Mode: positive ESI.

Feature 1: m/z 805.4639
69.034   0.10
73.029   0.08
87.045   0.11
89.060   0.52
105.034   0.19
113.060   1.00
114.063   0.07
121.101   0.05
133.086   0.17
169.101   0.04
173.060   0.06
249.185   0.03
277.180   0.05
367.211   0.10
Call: Fragments with one fitting formula: 89.060 C4H9O2+, 87.045 C4H7O2+, 73.029 C3H5O2+. Possible markers: 89.060 (polyethylene glycol unit). Observed at 972 s.

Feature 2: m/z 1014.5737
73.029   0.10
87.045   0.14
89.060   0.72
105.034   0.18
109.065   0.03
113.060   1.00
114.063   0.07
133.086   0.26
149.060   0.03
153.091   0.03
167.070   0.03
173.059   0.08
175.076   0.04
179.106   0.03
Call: Fragments with one fitting formula: 89.060 C4H9O2+, 87.045 C4H7O2+, 73.029 C3H5O2+. Possible markers: 89.060 (polyethylene glycol unit). Observed at 983 s.

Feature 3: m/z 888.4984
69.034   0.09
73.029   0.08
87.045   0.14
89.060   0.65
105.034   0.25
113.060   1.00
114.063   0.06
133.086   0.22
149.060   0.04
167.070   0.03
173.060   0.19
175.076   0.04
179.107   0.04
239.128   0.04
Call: Fragments with one fitting formula: 89.060 C4H9O2+, 87.045 C4H7O2+, 73.029 C3H5O2+. Possible markers: 89.060 (polyethylene glycol unit). Observed at 977 s.

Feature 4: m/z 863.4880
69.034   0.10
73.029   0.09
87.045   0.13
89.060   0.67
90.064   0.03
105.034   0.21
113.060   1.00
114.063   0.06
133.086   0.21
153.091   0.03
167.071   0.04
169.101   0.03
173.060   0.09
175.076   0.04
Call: Fragments with one fitting formula: 89.060 C4H9O2+, 87.045 C4H7O2+, 73.029 C3H5O2+. Possible markers: 89.060 (polyethylene glycol unit). Observed at 972 s.

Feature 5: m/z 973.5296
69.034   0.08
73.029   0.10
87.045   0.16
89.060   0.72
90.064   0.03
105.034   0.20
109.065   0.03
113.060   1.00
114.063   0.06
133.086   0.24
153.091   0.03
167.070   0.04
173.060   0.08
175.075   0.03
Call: Fragments with one fitting formula: 89.060 C4H9O2+, 87.045 C4H7O2+, 73.029 C3H5O2+. Possible markers: 89.060 (polyethylene glycol unit). Observed at 973 s.

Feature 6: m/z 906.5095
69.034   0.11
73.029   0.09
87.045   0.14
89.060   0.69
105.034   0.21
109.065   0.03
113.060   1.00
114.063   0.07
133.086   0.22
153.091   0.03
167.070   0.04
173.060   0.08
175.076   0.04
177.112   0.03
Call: Fragments with one fitting formula: 89.060 C4H9O2+, 87.045 C4H7O2+, 73.029 C3H5O2+. Possible markers: 89.060 (polyethylene glycol unit). Observed at 972 s.

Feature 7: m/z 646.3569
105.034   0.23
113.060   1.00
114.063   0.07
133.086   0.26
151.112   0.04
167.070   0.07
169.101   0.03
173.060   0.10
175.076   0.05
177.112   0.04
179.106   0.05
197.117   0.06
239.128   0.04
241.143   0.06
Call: Candidate ion formulas, none certain: C35H52NO10+ 0.21. Observed at 969 s.

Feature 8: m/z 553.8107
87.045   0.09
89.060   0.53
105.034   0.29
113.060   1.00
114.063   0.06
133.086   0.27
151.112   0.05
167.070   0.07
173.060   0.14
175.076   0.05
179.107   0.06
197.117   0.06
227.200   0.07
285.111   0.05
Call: Fragments with one fitting formula: 89.060 C4H9O2+, 87.045 C4H7O2+. Possible markers: 89.060 (polyethylene glycol unit). Observed at 985 s.

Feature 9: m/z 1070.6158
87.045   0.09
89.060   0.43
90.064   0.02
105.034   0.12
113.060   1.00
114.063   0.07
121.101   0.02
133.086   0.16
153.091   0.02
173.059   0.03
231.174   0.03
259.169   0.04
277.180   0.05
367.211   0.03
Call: Fragments with one fitting formula: 89.060 C4H9O2+, 87.045 C4H7O2+. Possible markers: 89.060 (polyethylene glycol unit). Observed at 983 s.

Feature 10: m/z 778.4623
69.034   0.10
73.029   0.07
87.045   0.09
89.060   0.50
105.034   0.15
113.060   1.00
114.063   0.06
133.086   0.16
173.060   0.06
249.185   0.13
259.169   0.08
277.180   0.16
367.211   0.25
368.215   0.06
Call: Fragments with one fitting formula: 89.060 C4H9O2+, 87.045 C4H7O2+, 73.029 C3H5O2+. Possible markers: 89.060 (polyethylene glycol unit). Observed at 973 s.

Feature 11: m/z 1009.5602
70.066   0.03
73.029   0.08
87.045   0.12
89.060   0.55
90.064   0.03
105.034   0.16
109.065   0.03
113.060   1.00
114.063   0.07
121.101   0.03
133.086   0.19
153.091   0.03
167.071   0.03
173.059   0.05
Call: Fragments with one fitting formula: 89.060 C4H9O2+, 87.045 C4H7O2+, 73.029 C3H5O2+. Possible markers: 89.060 (polyethylene glycol unit). Observed at 983 s.

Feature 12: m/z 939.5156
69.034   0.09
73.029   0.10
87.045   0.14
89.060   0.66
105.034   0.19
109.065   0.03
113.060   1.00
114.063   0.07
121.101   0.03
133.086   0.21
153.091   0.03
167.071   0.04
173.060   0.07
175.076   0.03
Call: Fragments with one fitting formula: 89.060 C4H9O2+, 87.045 C4H7O2+, 73.029 C3H5O2+. Possible markers: 89.060 (polyethylene glycol unit). Observed at 970 s.

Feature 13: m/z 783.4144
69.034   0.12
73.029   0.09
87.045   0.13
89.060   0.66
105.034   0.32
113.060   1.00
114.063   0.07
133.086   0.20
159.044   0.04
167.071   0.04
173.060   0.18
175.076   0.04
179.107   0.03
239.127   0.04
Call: Fragments with one fitting formula: 89.060 C4H9O2+, 87.045 C4H7O2+, 73.029 C3H5O2+. Possible markers: 89.060 (polyethylene glycol unit). Observed at 981 s.

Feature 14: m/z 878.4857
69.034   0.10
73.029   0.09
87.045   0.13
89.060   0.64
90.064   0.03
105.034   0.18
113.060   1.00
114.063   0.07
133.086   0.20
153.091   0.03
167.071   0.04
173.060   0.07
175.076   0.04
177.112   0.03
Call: Fragments with one fitting formula: 89.060 C4H9O2+, 87.045 C4H7O2+, 73.029 C3H5O2+. Possible markers: 89.060 (polyethylene glycol unit). Observed at 972 s.

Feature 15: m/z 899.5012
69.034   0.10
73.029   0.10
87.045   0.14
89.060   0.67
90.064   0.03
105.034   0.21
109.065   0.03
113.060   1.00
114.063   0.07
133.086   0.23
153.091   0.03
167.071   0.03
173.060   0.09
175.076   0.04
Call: Fragments with one fitting formula: 89.060 C4H9O2+, 87.045 C4H7O2+, 73.029 C3H5O2+. Possible markers: 89.060 (polyethylene glycol unit). Observed at 980 s.

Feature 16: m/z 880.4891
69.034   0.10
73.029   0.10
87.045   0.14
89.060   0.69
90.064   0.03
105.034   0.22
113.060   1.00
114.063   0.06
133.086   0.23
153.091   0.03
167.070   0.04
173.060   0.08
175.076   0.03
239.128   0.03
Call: Fragments with one fitting formula: 89.060 C4H9O2+, 87.045 C4H7O2+, 73.029 C3H5O2+. Possible markers: 89.060 (polyethylene glycol unit). Observed at 984 s.

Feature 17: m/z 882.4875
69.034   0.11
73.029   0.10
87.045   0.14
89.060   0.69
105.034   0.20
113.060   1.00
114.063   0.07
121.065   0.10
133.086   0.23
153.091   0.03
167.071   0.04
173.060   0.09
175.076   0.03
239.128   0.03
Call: Likely formula C45H68O16 ([M+NH4]+, ion C45H72NO16+). Confidence 0.84. Observed at 981 s.
Peak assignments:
- m/z 121.065 C8H9O+
- m/z 113.060 C6H9O2+
- m/z 105.034 C7H5O+
- m/z 89.060 C4H9O2+
- m/z 87.045 C4H7O2+
- m/z 73.029 C3H5O2+
- m/z 69.034 C4H5O+

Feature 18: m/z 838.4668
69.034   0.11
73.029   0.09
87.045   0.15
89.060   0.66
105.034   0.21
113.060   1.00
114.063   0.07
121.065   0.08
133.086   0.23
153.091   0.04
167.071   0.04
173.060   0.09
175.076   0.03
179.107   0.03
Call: Fragments with one fitting formula: 89.060 C4H9O2+, 87.045 C4H7O2+, 73.029 C3H5O2+. Possible markers: 89.060 (polyethylene glycol unit). Observed at 977 s.

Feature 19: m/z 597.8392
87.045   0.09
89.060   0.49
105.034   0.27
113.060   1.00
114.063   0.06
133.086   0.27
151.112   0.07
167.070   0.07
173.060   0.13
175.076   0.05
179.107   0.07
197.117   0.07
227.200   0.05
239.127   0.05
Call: Fragments with one fitting formula: 89.060 C4H9O2+, 87.045 C4H7O2+. Possible markers: 89.060 (polyethylene glycol unit). Observed at 979 s.

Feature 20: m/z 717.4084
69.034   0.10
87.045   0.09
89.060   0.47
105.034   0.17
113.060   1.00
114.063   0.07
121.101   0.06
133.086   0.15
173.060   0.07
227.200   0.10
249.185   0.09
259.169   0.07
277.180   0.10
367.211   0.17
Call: Candidate ion formulas, none certain: C36H61O14+ 0.11. Fragments with one fitting formula: 89.060 C4H9O2+, 87.045 C4H7O2+. Possible markers: 89.060 (polyethylene glycol unit). Observed at 981 s.

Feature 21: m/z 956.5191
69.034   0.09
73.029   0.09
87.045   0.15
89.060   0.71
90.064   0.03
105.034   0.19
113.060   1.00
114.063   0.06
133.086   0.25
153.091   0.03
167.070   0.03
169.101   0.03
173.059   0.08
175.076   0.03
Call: Best ion formula, uncertain: C48H78NO18+. Confidence 0.82. Observed at 980 s.
Peak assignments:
- m/z 113.060 C6H9O2+
- m/z 105.034 C7H5O+
- m/z 89.060 C4H9O2+
- m/z 87.045 C4H7O2+
- m/z 73.029 C3H5O2+
- m/z 69.034 C4H5O+

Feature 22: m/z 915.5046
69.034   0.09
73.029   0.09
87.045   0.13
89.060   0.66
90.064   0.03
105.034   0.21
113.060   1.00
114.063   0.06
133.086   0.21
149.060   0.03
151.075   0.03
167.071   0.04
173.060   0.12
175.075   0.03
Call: Fragments with one fitting formula: 89.060 C4H9O2+, 87.045 C4H7O2+, 73.029 C3H5O2+. Possible markers: 89.060 (polyethylene glycol unit). Observed at 976 s.

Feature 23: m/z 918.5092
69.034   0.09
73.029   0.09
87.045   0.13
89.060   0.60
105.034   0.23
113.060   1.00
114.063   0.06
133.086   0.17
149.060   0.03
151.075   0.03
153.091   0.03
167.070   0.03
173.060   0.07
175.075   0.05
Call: Fragments with one fitting formula: 89.060 C4H9O2+, 87.045 C4H7O2+, 73.029 C3H5O2+. Possible markers: 89.060 (polyethylene glycol unit). Observed at 979 s.

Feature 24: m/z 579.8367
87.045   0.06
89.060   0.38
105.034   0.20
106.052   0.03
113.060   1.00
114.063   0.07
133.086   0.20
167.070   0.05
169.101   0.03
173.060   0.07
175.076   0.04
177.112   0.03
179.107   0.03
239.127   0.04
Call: Fragments with one fitting formula: 89.060 C4H9O2+, 87.045 C4H7O2+. Possible markers: 89.060 (polyethylene glycol unit). Observed at 975 s.

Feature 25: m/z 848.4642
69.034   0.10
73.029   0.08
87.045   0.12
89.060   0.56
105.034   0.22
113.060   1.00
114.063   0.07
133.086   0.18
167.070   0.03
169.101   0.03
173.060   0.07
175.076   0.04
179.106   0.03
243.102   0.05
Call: Best ion formula, uncertain: C41H70NO17+. Confidence 0.56. Observed at 984 s.
Peak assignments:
- m/z 243.102 C15H15O3+
- m/z 113.060 C6H9O2+
- m/z 105.034 C7H5O+
- m/z 89.060 C4H9O2+
- m/z 87.045 C4H7O2+
- m/z 73.029 C3H5O2+
- m/z 69.034 C4H5O+

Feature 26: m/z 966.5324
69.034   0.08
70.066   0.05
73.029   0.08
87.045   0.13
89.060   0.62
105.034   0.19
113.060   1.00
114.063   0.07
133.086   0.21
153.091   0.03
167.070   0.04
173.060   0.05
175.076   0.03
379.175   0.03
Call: Fragments with one fitting formula: 89.060 C4H9O2+, 87.045 C4H7O2+, 73.029 C3H5O2+. Possible markers: 89.060 (polyethylene glycol unit). Observed at 971 s.

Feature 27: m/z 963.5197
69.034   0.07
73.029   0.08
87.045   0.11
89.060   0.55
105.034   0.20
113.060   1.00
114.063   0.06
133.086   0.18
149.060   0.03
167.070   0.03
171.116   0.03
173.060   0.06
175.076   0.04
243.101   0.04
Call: Fragments with one fitting formula: 89.060 C4H9O2+, 87.045 C4H7O2+, 73.029 C3H5O2+. Possible markers: 89.060 (polyethylene glycol unit). Observed at 975 s.

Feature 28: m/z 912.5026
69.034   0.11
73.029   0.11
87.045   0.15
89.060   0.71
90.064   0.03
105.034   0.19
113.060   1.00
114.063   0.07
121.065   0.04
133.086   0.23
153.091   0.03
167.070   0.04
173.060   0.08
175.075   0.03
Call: Fragments with one fitting formula: 89.060 C4H9O2+, 87.045 C4H7O2+, 73.029 C3H5O2+. Possible markers: 89.060 (polyethylene glycol unit). Observed at 979 s.

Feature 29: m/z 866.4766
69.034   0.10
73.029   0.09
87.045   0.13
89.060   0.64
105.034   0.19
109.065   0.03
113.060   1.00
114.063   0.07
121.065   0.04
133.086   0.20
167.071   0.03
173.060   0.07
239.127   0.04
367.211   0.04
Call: Fragments with one fitting formula: 89.060 C4H9O2+, 87.045 C4H7O2+, 73.029 C3H5O2+. Possible markers: 89.060 (polyethylene glycol unit). Observed at 977 s.

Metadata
Source: Theonella swinhoei
MS platform: Q Exactive
Strain: yellow chemotype
Dataset: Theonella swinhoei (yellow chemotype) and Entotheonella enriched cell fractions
